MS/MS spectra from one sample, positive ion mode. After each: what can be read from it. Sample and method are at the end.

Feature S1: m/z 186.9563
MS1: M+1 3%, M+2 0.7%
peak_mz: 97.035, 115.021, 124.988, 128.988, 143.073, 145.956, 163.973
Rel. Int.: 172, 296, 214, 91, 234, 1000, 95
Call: Reads as inorganic or metal-containing ion. This scan alone may not settle the call. (p = 0.78). tR 758 s. Collision energy 35.

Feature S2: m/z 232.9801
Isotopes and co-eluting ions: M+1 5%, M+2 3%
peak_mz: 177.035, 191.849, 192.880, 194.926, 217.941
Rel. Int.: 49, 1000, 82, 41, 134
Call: Reads as inorganic or metal-containing ion. (p = 0.80). tR 759 s. Collision energy 35.

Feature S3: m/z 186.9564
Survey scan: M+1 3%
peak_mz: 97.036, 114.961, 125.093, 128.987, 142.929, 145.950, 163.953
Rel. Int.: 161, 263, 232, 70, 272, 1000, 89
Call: Reads as inorganic or metal-containing ion. This scan alone may not settle the call. (p = 0.78). tR 760 s. Collision energy 35.

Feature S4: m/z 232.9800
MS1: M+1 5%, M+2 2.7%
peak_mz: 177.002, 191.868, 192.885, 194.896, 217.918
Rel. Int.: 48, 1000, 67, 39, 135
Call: Reads as inorganic or metal-containing ion. (p = 0.65). tR 762 s. Collision energy 35.

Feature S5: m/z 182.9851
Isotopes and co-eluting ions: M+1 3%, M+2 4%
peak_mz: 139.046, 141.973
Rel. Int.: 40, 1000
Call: Reads as inorganic or metal-containing ion. (p = 0.65). tR 762 s. Collision energy 35.

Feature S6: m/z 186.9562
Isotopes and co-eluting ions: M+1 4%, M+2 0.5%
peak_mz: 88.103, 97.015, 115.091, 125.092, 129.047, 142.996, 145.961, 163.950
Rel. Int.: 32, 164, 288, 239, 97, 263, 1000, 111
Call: Reads as inorganic or metal-containing ion. This scan alone may not settle the call. (p = 0.78). tR 763 s. Collision energy 35.

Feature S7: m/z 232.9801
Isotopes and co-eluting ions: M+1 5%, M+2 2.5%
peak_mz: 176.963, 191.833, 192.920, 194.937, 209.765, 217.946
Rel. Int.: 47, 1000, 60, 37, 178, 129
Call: Reads as inorganic or metal-containing ion. This scan alone may not settle the call. (p = 0.78). tR 764 s. Collision energy 35.

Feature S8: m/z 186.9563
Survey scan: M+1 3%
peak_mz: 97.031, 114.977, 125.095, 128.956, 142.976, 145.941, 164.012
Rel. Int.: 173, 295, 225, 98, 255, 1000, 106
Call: Reads as inorganic or metal-containing ion. (p = 0.80). tR 765 s. Collision energy 35.

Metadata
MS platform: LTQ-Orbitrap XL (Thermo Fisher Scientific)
Sample: blank or medium control
Study: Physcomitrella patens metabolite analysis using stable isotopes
